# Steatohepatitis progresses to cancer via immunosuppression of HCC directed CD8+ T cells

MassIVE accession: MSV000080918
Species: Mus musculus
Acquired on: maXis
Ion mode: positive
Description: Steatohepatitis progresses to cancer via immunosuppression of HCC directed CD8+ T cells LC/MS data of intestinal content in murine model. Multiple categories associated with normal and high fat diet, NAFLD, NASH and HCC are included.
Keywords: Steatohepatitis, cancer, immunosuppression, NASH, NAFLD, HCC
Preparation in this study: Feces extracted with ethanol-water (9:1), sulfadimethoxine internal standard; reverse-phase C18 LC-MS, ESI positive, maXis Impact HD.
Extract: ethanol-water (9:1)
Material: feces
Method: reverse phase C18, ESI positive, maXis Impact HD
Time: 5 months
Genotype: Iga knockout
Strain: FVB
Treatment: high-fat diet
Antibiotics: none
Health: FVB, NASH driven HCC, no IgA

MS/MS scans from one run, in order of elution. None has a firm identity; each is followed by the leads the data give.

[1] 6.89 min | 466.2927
Top: 466.2949 [C22H45NO7P+ precursor]
High: 311.2566 [C19H35O3+ (loss of C3H10NO4P)]
Mid: 76.0769 [C3H10NO+]	121.1018 [C9H13+]	129.1009	149.0955 [C10H13O+]	163.1477 [C12H19+]	173.1362	184.0720 [C5H15NO4P+]	211.2038 [C14H27O+]	212.2123	243.1283	245.1732 [C13H25O4+]	249.1858 [C16H25O2+]	285.2432	291.2359	312.2601	313.2087 [C14H34O5P+ (loss of C8H11NO2)]	396.2567	430.3067	448.2802 [C22H43NO6P+ (loss of H2O)]	449.2826	463.1922	463.2581	463.3019	464.2622	464.3049	464.3468
Annotation: Tentatively the lipid LPE 17:1 (C22H44NO7P, [M+H]+). A better scan would help confirm this. Confidence 0.63.

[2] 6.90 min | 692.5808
Top: 282.2781 [C18H36NO+]	300.2886 [C18H38NO2+]
Mid: 167.1069 [C10H15O2+]	190.0956	204.1028 [C12H14NO2+]	207.1825	217.1238	229.0801	237.1474 [C14H21O3+]	283.2869	301.2893	302.2941	357.2719	399.1950	440.2730	455.7361	561.3727	580.8734	628.8133	689.3886	689.4250	689.4846
Low: 200.1456	295.0887	485.2143	524.2493	551.2497	690.4423
Annotation: Ion formula probably C42H78NO6+. Confidence 0.58.

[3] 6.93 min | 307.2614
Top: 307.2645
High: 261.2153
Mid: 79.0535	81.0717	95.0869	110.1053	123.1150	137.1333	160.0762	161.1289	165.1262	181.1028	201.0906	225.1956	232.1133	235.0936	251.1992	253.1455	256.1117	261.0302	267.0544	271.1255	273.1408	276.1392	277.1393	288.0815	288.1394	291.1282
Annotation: Ion formula probably C20H35O2+. Much of the strong signal is not assigned to this ion.

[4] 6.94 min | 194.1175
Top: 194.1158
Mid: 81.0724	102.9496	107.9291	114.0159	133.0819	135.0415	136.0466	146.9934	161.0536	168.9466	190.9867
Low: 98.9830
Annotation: Ion formula probably C11H16NO2+. A better scan would help confirm this.

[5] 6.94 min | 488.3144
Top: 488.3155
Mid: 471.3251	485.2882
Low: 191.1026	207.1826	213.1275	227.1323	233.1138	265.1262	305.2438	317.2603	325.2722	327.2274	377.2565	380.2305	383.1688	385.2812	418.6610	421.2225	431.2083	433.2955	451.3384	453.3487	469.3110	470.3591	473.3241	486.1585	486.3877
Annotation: Ion formula probably C27H47NNaO3S+. Another ion of the same compound would help confirm this.

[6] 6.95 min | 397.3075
Top: 397.3084 [C27H41O2+ precursor]
Mid: 81.0700 [C6H9+]	91.0530 [C7H7+]	105.0717	117.0656	119.0886	123.1166 [C9H15+]	133.0596	133.0979	135.1145 [C10H15+]	137.0596 [C8H9O2+]	143.0843 [C11H11+]	145.1015 [C11H13+]	147.1155 [C11H15+]	159.1168 [C12H15+]	161.1294	171.1180	173.1325 [C13H17+]	189.1634 [C14H21+]	201.1617 [C15H21+ (loss of C12H20O2)]	211.1469 [C16H19+ (loss of C11H22O2)]	215.1769 [C16H23+ (loss of C11H18O2)]	237.1845 [C15H25O2+ (loss of C12H16)]	249.1816 [C16H25O2+ (loss of C11H16)]	255.2149	331.2641 [C22H35O2+ (loss of C5H6)]	357.2766 [C24H37O2+ (loss of C3H4)]	395.2405
Annotation: Ion formula C27H41O2+; adduct and structure open. A better scan would help confirm this. Confidence 0.93.

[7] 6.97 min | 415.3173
Top: 397.3096 [C27H41O2+ (loss of H2O)]	415.3177 [C27H43O3+ precursor]
High: 119.0866	159.1152 [C12H15+]	357.2795 [C24H37O2+ (loss of C3H6O)]	413.2994
Mid: 121.1007 [C9H13+]	135.1121	141.0905 [C8H13O2+]	145.1000 [C11H13+]	160.1209	161.1310 [C12H17+]	162.0542	163.1474 [C12H19+]	165.1257 [C11H17O+]	185.1728	191.1435 [C13H19O+]	213.1592	215.1805 [C16H23+]	216.1845	239.1786 [C18H23+ (loss of C9H20O3)]	255.2118 [C19H27+ (loss of C8H16O3)]	306.2574	342.2802	398.3123	399.3328	413.2236	413.2634
Annotation: Ion formula probably C27H43O3+. Confidence 0.83.

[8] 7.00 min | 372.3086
Top: 372.3097 [C21H42NO4+ precursor]
High: 85.0294 [C4H5O2+]
Mid: 355.2585	357.2746	370.2414
Low: 85.0996 [C6H13+]	106.0489 [C3H8NO3+]	109.1027	131.0835 [C10H11+]	135.1171 [C10H15+]	144.0997 [C7H14NO2+]	147.1174 [C11H15+]	182.0679	184.1344	193.1288	198.1340	199.1379	203.1405 [C14H19O+ (loss of C7H23NO3)]	211.2012	255.2915	268.2173	282.3021	293.2932	313.2336 [C18H33O4+ (loss of C3H9N)]	321.7188	341.1322	341.3193	356.2834
Annotation: Ion formula probably C21H42NO4+. Class: Fatty Acyls. Confidence 0.83.

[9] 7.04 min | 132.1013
Top: 86.0976 [C5H12N+ (loss of CH2O2)]	132.1015 [C6H14NO2+ precursor]
Mid: 130.1458
Annotation: Ion C6H14NO2+, likely [M+H]+ of C6H13NO2; structure open. Class: Carboxylic acids and derivatives. Confidence 0.89.
Structure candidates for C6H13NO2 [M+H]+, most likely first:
Isoleucine, CCC(C)C(N)C(=O)O (0.30)
Leucine, CC(C)CC(N)C(=O)O (0.05)
something else (0.65)

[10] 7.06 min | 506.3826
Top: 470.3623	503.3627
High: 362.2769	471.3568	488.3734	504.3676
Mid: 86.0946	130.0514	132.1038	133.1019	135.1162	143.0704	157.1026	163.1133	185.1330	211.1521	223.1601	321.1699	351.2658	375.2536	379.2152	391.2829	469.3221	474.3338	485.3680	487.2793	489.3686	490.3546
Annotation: Ion formula probably C30H52NO5+.

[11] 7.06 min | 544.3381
Top: 184.0716 [C5H15NO4P+]
High: 544.3391 [C28H51NO7P+ precursor]
Mid: 86.0987	124.9985 [C2H6O4P+]	379.2839 [C23H39O4+ (loss of C5H12NO3P)]	491.3671	494.3577	542.3295
Low: 93.0717	257.1024	361.2707 [C23H37O3+ (loss of C5H14NO4P)]	395.3009
Annotation: Ion C28H51NO7P+, likely [M+H]+ of C28H50NO7P; structure open. Class: Glycerophospholipids. Confidence 0.86.

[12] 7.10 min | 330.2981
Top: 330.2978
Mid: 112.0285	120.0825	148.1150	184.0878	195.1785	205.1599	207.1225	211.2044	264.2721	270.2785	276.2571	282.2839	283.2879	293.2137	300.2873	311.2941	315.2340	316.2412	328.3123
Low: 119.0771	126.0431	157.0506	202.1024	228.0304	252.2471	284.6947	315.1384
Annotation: Ion formula probably C19H40NO3+.

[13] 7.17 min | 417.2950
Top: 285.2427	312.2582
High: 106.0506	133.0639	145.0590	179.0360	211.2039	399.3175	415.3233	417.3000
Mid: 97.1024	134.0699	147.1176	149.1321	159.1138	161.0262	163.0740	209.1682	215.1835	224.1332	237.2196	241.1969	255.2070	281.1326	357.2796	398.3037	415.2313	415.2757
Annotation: Ion formula probably C21H41N2O6+. A better scan would help confirm this.

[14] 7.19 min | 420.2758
Top: 285.2365	420.2755 [C21H42NO5S+ precursor]
High: 85.0313	133.1015 [C10H13+]	210.0776 [C7H16NO4S+]
Mid: 97.0669	102.0526 [C4H8NO2+]	116.1189	121.1016 [C9H13+]	123.1163 [C9H15+]	134.0252 [C4H8NO2S+]	147.1202 [C8H19S+]	154.0088	161.1326 [C12H17+]	179.0360 [C6H11O4S+]	187.1109 [C13H15O+]	196.1254	202.1576 [C14H20N+]	216.1797	233.0943	244.1754	252.2653 [C17H34N+ (loss of C4H8O5S)]	267.2507	286.2488	339.1951 [C19H31O3S+ (loss of C2H11NO2)]	353.2441	401.3429	406.2686
Annotation: Ion C21H42NO5S+, likely [M+H]+ of C21H41NO5S; structure open. A better scan would help confirm this. Confidence 0.74.
Structure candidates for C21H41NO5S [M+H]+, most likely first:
CCCCCCCCCCCCCC(=O)OCC(O)CSCC(NC)C(=O)O (in silico) (0.11)
something else (0.89)

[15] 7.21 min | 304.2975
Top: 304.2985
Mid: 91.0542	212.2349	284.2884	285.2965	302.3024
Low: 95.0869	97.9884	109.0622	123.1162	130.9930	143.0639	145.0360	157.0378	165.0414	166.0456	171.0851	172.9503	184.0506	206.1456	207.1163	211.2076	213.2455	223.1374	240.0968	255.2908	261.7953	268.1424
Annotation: Ion formula probably C21H38N+.

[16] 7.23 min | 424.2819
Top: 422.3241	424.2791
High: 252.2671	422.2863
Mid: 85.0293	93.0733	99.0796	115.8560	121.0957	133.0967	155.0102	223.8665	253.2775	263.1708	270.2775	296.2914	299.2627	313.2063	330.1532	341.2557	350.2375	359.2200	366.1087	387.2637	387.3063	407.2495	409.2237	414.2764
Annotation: Ion formula probably C20H43NO6P+. A better scan would help confirm this.

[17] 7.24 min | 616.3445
Top: 286.0677	616.3462 [C27H55NO12P+ precursor]
Mid: 127.0405	184.0370	207.0002	225.0142 [C6H10O7P+]	243.0255	287.0663	313.2691 [C19H37O3+]
Low: 99.0494	109.0291 [C6H5O2+]	141.0722	142.0295	152.0673	177.1257 [C12H17O+]	245.1577	260.1722	267.1355	268.0605 [C15H10NO4+]	300.1913	309.1934	465.2374	522.3175 [C25H49NO8P+ (loss of C2H6O4)]	595.4347	598.3289 [C27H53NO11P+ (loss of H2O)]	613.3146	613.3501	614.3654
Annotation: Ion C27H55NO12P+, likely [M+H]+ of C27H54NO12P; structure open. Confidence 0.74.

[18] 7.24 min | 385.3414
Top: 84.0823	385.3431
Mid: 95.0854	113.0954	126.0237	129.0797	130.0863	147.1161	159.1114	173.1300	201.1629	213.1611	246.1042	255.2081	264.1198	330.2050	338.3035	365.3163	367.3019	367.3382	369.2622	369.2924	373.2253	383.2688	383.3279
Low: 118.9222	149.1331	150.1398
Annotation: Ion formula probably C22H45N2O3+.

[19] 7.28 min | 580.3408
Top: 580.3425 [C30H50N3O6S+ precursor]
High: 179.0483	308.0872
Mid: 76.0216 [C2H6NS+]	81.0713	162.0206 [C5H8NO3S+]	233.0552	451.2970 [C25H43N2O3S+ (loss of C5H7NO3)]
Low: 95.0859 [C7H11+]	123.1157 [C9H15+]	130.0494 [C5H8NO3+]	133.1060	135.1193	144.0096 [C5H6NO2S+]	149.1327 [C11H17+]	163.1472 [C12H19+]	180.0493	201.1632 [C15H21+]	234.0614	245.0595	291.0623	309.0899	348.2728	355.2586	505.3075 [C28H45N2O4S+ (loss of C2H5NO2)]	577.3221	577.3969	578.4075
Annotation: Tentatively CC(C)=CCCC(C)=CCCC(C)=CCCC(C)=CCSCC(NC(=O)CCC(N)C(=O)O)C(=O)NCC(=O)O or a related isomer (C30H49N3O6S, [M+H]+). Class: Carboxylic acids and derivatives. Confidence 0.63.
Structure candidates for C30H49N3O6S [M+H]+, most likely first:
CC(C)=CCCC(C)=CCCC(C)=CCCC(C)=CCSCC(NC(=O)CCC(N)C(=O)O)C(=O)NCC(=O)O (0.63)
CC(C)=CCCC(C)=CCCC(C)=CCCC(C)=CCNC(CCC(=O)NC(CS)C(=O)NCC(=O)O)C(=O)O (0.09)
something else (0.28)
